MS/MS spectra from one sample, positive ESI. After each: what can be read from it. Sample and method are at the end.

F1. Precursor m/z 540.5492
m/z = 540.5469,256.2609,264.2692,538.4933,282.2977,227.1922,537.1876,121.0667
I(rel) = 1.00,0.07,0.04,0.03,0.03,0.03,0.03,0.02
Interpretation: Likely inorganic or metal-containing ion. A better scan would help confirm this. Confidence 0.72. Eluted at 8.5 min.

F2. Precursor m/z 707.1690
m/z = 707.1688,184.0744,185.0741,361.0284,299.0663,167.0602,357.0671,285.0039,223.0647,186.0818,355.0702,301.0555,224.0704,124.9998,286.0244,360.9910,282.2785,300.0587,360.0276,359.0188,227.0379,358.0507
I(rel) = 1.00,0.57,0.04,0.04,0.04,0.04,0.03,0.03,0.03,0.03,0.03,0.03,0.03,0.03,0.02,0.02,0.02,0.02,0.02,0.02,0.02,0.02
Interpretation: Likely siloxane background ion. A better scan would help confirm this. Confidence 0.93. Eluted at 8.5 min.

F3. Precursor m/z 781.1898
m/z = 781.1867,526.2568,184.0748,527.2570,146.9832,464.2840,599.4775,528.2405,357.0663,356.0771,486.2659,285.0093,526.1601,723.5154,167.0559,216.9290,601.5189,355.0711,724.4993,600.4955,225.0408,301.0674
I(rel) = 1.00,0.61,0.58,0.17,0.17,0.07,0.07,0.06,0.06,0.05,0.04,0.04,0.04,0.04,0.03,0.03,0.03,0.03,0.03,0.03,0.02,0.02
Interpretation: Likely siloxane background ion. A better scan would help confirm this. Confidence 0.93. Eluted at 8.9 min.

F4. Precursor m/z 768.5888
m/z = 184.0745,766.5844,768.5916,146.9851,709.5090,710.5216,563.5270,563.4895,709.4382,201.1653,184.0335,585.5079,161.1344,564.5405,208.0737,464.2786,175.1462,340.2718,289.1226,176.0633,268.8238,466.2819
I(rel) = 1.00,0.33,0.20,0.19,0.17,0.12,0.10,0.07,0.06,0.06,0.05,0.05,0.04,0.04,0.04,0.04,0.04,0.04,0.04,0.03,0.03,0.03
ion = -,-,C44H83NO7P+ (precursor),C4H4O4P+,-,C40H73NO7P+ loss of C4H10,-,-,-,C15H21+,-,-,C12H17+,C36H70NO3+,C7H15NO4P+,-,-,-,-,-,-,-
Interpretation: Best ion formula, uncertain: C44H83NO7P+. Confidence 0.67. Eluted at 9.0 min.

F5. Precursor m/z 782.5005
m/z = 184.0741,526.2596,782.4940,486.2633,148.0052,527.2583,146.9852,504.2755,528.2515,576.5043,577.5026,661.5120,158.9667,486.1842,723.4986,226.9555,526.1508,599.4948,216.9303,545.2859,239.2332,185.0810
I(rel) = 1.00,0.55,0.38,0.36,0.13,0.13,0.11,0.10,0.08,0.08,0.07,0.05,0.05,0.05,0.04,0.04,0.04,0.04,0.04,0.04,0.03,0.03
ion = C5H15NO4P+,C26H41NO8P+,C42H73NO10P+ (precursor),C24H41NO7P+,-,-,C4H4O4P+,C24H43NO8P+,-,C36H66NO4+,-,C40H69O7+ loss of C2H4NO3P,-,-,C41H72O8P+ loss of CHNO2,-,-,-,-,-,-,-
Interpretation: Best ion formula, uncertain: C42H73NO10P+. Confidence 0.63. Eluted at 9.0 min.

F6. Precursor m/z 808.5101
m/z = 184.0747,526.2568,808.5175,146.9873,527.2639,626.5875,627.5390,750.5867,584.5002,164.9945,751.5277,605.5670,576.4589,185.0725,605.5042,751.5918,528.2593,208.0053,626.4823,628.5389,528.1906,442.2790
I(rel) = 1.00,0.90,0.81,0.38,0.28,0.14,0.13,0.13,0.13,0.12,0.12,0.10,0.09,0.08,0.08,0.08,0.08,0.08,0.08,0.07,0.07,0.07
ion = -,C26H41NO8P+,C44H75NO10P+ (precursor),-,-,-,C41H71O4+ loss of C3H4NO6P,-,-,C4H6O5P+,-,C43H73O+,-,-,-,-,-,-,-,-,-,-
Interpretation: A weak lead: PC 36:7;O2, C44H74NO10P, [M+H]+. Confidence 0.68. Eluted at 9.0 min.

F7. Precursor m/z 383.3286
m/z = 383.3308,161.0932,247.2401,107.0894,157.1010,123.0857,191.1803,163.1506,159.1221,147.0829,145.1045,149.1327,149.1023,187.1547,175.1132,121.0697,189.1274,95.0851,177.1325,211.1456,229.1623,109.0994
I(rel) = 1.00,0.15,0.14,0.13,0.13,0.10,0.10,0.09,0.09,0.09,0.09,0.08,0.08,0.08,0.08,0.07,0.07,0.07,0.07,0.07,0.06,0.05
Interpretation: Best ion formula, uncertain: C27H43O+. Eluted at 9.1 min.

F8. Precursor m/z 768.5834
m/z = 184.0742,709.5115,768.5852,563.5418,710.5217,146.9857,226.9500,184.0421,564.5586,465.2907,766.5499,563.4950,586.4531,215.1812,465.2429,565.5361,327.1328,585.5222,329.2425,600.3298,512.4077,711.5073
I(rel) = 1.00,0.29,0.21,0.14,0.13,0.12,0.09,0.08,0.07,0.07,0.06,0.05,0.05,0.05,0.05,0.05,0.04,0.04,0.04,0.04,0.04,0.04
ion = C5H15NO4P+,-,C44H83NO7P+ (precursor),C37H71O3+,C40H73NO7P+ loss of C4H10,C4H4O4P+,-,C11H6NO2+,C40H70N+,-,-,-,-,C16H23+,-,C40H69O+,-,-,-,-,C26H59NO6P+,-
Interpretation: Best ion formula, uncertain: C44H83NO7P+. Class: Glycerophospholipids. A better scan would help confirm this. Confidence 0.89. Eluted at 9.1 min.

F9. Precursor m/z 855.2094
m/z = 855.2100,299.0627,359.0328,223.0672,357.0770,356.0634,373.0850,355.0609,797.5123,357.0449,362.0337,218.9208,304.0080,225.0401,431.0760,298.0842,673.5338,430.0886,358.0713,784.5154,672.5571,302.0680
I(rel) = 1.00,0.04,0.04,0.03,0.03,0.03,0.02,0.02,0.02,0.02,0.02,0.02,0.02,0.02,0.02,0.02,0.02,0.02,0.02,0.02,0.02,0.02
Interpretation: Best ion formula, uncertain: C42H40NaO18+. Confidence 0.52. Eluted at 9.3 min.

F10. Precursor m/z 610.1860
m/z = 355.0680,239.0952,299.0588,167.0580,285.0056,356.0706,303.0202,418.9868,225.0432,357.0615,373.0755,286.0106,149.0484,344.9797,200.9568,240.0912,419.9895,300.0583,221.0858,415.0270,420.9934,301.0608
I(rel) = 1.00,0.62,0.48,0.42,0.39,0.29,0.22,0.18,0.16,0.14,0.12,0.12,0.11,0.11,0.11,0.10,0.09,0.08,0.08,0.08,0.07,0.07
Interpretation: Likely siloxane background ion. Confidence 0.95. Eluted at 9.7 min.

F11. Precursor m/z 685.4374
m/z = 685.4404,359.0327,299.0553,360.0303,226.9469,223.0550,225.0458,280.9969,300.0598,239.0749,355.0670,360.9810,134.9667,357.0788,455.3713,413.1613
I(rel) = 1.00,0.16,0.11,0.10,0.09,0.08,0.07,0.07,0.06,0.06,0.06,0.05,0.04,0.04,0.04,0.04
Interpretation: Likely siloxane background ion. A better scan would help confirm this. Confidence 0.89. Eluted at 10.3 min.

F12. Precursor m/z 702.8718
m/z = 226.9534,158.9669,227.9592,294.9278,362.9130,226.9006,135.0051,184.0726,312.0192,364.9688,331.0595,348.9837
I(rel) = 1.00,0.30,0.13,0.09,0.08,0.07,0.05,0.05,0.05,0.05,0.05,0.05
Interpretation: Probably not a sample metabolite as such: salt cluster ion, C10O10F15Na6+. Confidence 0.64. Eluted at 10.4 min.

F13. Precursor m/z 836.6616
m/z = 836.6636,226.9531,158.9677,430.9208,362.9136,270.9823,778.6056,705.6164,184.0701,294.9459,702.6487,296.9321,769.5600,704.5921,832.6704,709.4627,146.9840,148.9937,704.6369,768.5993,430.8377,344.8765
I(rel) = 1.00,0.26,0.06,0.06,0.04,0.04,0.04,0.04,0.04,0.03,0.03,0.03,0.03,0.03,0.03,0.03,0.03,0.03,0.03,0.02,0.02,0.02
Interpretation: Best ion formula, uncertain: C49H91NO7P+. A better scan would help confirm this. Eluted at 10.4 min.

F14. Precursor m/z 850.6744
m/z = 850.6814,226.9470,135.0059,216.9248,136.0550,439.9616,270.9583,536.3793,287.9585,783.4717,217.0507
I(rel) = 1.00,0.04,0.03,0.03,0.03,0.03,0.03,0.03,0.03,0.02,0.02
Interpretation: Best ion formula, uncertain: C48H93NNaO9+. This ion alone may not settle the call. Eluted at 10.9 min.

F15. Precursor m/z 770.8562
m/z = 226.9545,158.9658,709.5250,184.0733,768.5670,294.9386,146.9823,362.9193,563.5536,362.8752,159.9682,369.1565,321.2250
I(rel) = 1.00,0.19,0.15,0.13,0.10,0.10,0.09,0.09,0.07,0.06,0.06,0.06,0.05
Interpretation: Probably not a sample metabolite as such: salt cluster ion, C11H7O18F6Na10+. A better scan would help confirm this. Confidence 0.83. Eluted at 11.9 min.

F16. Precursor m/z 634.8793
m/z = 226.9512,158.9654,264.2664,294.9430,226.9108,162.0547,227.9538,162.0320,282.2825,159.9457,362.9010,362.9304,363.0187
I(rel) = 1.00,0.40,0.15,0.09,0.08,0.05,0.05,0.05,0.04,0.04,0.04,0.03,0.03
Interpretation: Likely inorganic or metal-containing ion. Confidence 0.80. Eluted at 12.1 min.

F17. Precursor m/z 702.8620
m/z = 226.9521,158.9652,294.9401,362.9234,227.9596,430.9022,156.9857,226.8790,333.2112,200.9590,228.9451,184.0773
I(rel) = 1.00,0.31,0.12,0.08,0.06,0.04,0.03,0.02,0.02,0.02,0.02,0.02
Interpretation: Probably not a sample metabolite as such: salt cluster ion, C7H14O21P2Na9+. Confidence 0.82. Eluted at 12.1 min.

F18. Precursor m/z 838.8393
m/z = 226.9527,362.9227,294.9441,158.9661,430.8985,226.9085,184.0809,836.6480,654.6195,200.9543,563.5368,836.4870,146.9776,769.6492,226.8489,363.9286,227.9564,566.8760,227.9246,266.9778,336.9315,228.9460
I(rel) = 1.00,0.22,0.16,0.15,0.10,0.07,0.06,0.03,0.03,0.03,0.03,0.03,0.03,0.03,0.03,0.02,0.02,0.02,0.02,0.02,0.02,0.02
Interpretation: Probably not a sample metabolite as such: salt cluster ion, C12H8O20F6Na11+. Confidence 0.89. Eluted at 12.2 min.

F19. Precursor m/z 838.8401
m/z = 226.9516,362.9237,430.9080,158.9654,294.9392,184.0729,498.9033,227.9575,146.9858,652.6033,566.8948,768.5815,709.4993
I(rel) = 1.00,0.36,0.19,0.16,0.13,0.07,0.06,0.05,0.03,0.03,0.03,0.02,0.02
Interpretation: Probably not a sample metabolite as such: salt cluster ion, C12H8O20F6Na11+. Confidence 0.89. Eluted at 12.2 min.

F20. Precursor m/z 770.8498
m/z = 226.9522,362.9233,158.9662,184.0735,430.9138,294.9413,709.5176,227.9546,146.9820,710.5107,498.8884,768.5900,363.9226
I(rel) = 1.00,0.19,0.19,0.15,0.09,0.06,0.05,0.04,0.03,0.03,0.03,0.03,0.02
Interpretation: Probably not a sample metabolite as such: salt cluster ion, C11H7O18F6Na10+. Confidence 0.90. Eluted at 12.2 min.

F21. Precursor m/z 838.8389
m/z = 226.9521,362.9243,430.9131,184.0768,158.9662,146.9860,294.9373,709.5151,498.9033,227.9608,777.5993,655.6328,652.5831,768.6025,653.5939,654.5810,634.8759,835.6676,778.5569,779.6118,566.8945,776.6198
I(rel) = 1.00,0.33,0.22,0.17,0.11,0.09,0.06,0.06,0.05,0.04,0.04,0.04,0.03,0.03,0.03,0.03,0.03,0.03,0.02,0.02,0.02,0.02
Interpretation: Probably not a sample metabolite as such: salt cluster ion, C12H8O20F6Na11+. Confidence 0.89. Eluted at 12.3 min.

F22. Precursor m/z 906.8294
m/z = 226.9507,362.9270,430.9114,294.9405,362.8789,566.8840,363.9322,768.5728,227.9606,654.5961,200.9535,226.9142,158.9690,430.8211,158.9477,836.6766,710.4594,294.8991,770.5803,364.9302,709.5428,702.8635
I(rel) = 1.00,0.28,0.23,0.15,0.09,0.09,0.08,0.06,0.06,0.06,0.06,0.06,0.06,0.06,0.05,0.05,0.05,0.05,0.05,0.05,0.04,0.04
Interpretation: Probably not a sample metabolite as such: salt cluster ion, C13H13O26Na14+. A better scan would help confirm this. Confidence 0.88. Eluted at 12.3 min.

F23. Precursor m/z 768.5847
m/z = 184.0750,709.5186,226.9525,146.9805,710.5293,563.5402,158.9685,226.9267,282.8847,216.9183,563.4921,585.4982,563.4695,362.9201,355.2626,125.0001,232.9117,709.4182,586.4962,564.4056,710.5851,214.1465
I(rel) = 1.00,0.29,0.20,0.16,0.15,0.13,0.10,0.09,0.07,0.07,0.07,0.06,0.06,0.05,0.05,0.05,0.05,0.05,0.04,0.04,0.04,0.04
ion = -,C41H74O7P+ loss of C3H9N,-,-,-,-,CH4O7P+,-,-,-,-,-,-,-,-,C2H6O4P+,-,-,-,C29H59NO7P+,C42H81NO5P+ loss of C2H2O2,-
Interpretation: Best ion formula, uncertain: C44H83NO7P+. Confidence 0.59. Eluted at 12.3 min.

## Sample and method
Source given for the study: animalia
Instrument: maXis
Preparation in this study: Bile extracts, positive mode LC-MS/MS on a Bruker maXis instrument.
Material: bile
Method: positive mode LC-MS/MS, maXis
Dataset: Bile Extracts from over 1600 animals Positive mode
